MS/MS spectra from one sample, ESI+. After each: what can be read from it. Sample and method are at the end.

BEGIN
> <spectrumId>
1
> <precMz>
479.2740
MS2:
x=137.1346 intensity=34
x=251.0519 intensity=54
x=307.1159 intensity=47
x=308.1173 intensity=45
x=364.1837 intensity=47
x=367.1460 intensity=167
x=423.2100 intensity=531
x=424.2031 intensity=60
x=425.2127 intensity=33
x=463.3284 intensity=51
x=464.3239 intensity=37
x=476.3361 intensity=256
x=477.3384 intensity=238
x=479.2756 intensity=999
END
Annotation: Precursor loses C4H8 to 423.2100. Low-mass fragments fit 137.1346 C10H17+. No formula scored well. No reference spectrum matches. Elutes at 497 s.

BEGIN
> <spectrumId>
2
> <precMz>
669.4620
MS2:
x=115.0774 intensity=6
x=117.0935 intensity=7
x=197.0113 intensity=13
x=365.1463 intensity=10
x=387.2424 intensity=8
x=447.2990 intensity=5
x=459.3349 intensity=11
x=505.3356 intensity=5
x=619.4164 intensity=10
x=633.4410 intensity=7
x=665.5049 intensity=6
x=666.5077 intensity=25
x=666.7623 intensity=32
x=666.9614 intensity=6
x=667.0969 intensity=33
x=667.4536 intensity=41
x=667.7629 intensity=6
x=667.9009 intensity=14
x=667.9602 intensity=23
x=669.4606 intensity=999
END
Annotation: Precursor loses 2 H2O to 633.4410. Low-mass fragments fit 115.0774 C6H11O2+. No formula scored well. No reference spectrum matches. Elutes at 535 s.

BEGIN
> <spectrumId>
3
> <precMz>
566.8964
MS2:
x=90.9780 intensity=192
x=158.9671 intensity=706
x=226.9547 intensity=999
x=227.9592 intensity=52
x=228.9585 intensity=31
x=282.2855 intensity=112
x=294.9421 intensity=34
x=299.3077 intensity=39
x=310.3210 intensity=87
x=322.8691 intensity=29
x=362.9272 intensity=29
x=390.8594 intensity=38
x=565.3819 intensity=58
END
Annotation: Reads as inorganic or metal-containing ion. Elutes at 580 s.

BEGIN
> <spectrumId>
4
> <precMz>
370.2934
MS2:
x=81.0710 intensity=34
x=85.0284 intensity=999 ion=C4H5O2+
x=93.0696 intensity=46 ion=C7H9+
x=95.0872 intensity=43 ion=C7H11+
x=105.0316 intensity=41
x=107.0831 intensity=44
x=109.1011 intensity=44 ion=C8H13+
x=121.1006 intensity=98 ion=C9H13+
x=135.1177 intensity=69 ion=C10H15+
x=144.1013 intensity=213 ion=C7H14NO2+
x=145.1018 intensity=48
x=149.1309 intensity=35
x=154.1214 intensity=53 ion=C9H16NO+
x=191.1782 intensity=78 ion=C14H23+ (loss of C7H17NO4)
x=197.9909 intensity=32
x=209.1877 intensity=77
x=253.2158 intensity=718 ion=C16H29O2+ (loss of C5H11NO2)
x=254.2183 intensity=81
x=268.2628 intensity=84 ion=C17H34NO+ (loss of C4H6O3)
x=299.1515 intensity=34
x=311.2204 intensity=176 ion=C18H31O4+ (loss of C3H9N)
x=312.2234 intensity=43
x=317.1617 intensity=64
x=335.1866 intensity=31
x=351.1824 intensity=67
x=353.1988 intensity=58
x=368.2110 intensity=35
x=370.2941 intensity=638 ion=C21H40NO4+ precursor
END
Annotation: Ion formula probably C21H40NO4+. The call may need more than this one scan. Elutes at 353 s.

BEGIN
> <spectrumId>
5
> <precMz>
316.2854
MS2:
x=79.0540 intensity=69 ion=C6H7+
x=80.0503 intensity=76 ion=C5H6N+
x=81.0706 intensity=121 ion=C6H9+
x=83.0857 intensity=87 ion=C6H11+
x=91.0557 intensity=86 ion=C7H7+
x=94.0631 intensity=71
x=95.0856 intensity=164 ion=C7H11+
x=98.9765 intensity=65
x=105.0336 intensity=85
x=108.0841 intensity=70
x=121.1050 intensity=88
x=135.1197 intensity=71
x=149.0597 intensity=285
x=158.9912 intensity=119
x=176.9978 intensity=287
x=185.0487 intensity=104
x=201.0445 intensity=67
x=207.0546 intensity=77
x=217.0730 intensity=67
x=229.0760 intensity=89
x=233.0648 intensity=80
x=250.2539 intensity=492 ion=C17H32N+ (loss of CH6O3)
x=251.2556 intensity=96
x=260.2360 intensity=187
x=262.2535 intensity=170 ion=C18H32N+ (loss of 3 H2O)
x=278.2491 intensity=459
x=280.2648 intensity=999 ion=C18H34NO+ (loss of 2 H2O)
x=281.2667 intensity=155
END
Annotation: Ion formula probably C18H38NO3+. Elutes at 322 s.

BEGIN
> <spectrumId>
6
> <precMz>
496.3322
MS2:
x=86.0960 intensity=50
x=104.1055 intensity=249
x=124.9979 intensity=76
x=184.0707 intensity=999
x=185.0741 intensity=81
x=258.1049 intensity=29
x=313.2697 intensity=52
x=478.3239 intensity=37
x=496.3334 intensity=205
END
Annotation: Low-mass fragments fit 104.1055 C5H14NO+, 86.0960 C5H12N+. Possible markers: 104.1055 (choline). No formula scored well. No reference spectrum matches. Elutes at 390 s.

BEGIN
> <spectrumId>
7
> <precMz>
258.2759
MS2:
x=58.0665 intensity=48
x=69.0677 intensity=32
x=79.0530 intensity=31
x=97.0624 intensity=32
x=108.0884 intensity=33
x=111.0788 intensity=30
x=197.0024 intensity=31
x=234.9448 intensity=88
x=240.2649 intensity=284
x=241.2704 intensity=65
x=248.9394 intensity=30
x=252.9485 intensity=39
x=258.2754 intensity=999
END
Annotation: Precursor loses H2O to 240.2649. Low-mass fragments fit 58.0665 C3H8N+. No formula scored well. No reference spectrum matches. Elutes at 380 s.

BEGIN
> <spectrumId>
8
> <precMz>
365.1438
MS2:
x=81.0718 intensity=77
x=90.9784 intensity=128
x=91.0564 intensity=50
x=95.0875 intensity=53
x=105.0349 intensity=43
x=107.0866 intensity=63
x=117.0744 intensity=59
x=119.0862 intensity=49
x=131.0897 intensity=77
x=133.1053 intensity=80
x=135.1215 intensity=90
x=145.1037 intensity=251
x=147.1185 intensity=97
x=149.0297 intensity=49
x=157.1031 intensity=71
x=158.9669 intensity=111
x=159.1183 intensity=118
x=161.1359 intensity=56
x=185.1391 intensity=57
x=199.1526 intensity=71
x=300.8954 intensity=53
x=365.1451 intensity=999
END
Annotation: Low-mass fragments fit 107.0866 C8H11+, 95.0875 C7H11+, 81.0718 C6H9+. No formula scored well. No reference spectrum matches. Elutes at 525 s.

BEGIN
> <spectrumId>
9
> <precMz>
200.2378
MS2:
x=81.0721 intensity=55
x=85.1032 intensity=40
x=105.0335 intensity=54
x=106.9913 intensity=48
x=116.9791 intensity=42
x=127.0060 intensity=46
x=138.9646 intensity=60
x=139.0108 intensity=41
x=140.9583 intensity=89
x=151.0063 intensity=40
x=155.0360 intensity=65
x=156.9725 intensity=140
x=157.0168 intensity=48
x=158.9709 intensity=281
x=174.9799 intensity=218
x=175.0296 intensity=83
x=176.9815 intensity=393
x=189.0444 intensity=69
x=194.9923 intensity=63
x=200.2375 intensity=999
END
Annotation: Ion formula probably C13H30N+. Much of the strong signal is not assigned to this ion. Elutes at 326 s.

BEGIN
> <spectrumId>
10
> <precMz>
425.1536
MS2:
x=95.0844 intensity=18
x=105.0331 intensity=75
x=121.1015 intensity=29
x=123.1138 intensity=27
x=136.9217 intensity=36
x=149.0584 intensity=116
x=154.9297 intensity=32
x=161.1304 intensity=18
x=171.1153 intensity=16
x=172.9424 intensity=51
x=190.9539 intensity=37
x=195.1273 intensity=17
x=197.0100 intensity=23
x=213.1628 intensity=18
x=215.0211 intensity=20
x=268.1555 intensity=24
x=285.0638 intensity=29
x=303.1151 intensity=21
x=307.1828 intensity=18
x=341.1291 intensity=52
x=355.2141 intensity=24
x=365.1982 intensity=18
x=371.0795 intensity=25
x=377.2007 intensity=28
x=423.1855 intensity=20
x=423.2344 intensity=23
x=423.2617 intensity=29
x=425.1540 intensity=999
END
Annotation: Ranked ion formulas (unconfirmed): C17H26N2NaO9+, score 0.09. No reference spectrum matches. Elutes at 363 s.

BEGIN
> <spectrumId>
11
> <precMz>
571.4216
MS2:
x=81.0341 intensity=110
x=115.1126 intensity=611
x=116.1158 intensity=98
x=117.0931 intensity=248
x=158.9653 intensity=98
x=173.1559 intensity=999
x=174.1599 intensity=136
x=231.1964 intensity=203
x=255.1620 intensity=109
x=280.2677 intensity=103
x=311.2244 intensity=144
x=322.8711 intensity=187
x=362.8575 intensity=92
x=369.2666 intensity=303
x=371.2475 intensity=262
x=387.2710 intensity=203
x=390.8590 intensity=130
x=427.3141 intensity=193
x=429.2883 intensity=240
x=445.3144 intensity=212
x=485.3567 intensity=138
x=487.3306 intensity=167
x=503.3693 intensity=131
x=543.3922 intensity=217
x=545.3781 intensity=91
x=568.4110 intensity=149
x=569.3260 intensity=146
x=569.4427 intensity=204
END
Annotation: Precursor loses C2H4 to 543.3922. Low-mass fragments fit 173.1559 C10H21O2+, 117.0931 C6H13O2+. Ranked ion formulas (unconfirmed): C32H59O8+, score 0.45. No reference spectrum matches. Elutes at 570 s.

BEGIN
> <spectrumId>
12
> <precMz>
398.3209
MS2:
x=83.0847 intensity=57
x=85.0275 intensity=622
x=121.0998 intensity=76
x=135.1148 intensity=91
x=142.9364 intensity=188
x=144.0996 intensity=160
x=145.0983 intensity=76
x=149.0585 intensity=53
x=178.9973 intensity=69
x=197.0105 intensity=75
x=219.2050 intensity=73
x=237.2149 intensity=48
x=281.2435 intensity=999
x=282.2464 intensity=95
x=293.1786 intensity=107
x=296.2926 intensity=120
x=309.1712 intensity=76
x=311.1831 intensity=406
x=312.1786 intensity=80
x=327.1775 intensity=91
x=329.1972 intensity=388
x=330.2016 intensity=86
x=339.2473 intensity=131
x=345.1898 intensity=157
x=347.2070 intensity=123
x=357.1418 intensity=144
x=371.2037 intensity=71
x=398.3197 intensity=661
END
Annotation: Precursor loses C3H9N to 339.2473. Low-mass fragments fit 83.0847 C6H11+. No formula scored well. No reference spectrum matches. Elutes at 390 s.

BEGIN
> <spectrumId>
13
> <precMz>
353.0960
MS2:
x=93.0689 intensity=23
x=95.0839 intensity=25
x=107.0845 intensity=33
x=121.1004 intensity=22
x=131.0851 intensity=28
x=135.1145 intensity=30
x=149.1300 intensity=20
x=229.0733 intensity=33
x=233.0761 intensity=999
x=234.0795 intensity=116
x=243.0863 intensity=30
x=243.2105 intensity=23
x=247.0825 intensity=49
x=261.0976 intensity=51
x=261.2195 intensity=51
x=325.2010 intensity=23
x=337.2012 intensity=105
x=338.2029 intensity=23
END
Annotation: Ion formula probably C18H18NaO6+. A better scan would help confirm this. Elutes at 372 s.

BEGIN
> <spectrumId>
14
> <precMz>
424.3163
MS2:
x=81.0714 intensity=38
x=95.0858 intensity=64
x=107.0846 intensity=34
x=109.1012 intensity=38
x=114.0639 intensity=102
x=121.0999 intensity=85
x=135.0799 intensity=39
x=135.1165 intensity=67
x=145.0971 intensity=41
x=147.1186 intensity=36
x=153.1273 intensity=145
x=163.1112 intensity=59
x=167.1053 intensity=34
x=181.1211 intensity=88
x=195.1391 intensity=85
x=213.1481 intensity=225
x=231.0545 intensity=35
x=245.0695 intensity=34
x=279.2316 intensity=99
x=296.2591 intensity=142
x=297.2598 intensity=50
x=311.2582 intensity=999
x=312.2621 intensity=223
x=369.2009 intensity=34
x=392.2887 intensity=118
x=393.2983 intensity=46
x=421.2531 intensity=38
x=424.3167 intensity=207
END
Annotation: Precursor loses CH4O to 392.2887. Ranked ion formulas (unconfirmed): C23H42N3O4+, score 0.18. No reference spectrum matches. Elutes at 338 s.

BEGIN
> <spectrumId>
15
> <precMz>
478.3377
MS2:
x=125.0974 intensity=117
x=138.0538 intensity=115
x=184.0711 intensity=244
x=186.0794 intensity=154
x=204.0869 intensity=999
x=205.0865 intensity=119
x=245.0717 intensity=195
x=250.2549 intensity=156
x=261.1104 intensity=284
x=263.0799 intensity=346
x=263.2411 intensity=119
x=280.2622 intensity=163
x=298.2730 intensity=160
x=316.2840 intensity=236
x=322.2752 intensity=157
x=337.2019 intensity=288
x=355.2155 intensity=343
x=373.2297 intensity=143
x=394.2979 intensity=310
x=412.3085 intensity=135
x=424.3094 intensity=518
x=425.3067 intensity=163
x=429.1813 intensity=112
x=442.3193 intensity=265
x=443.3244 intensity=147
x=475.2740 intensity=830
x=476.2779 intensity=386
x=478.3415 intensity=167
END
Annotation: Precursor loses 2 H2O to 442.3193, 3 H2O to 424.3094, C6H10O5 to 316.2840, C6H12O6 to 298.2730. No formula scored well. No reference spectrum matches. Elutes at 317 s.

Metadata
Sample origin: Homo sapiens
Instrument: impact
This injection: extract: methanol-water (1:1); clinical group: healthy; material: feces; method: C18 reverse phase, positive ESI, Bruker Maxis Impact
Title: SEED Grants - - Fecal
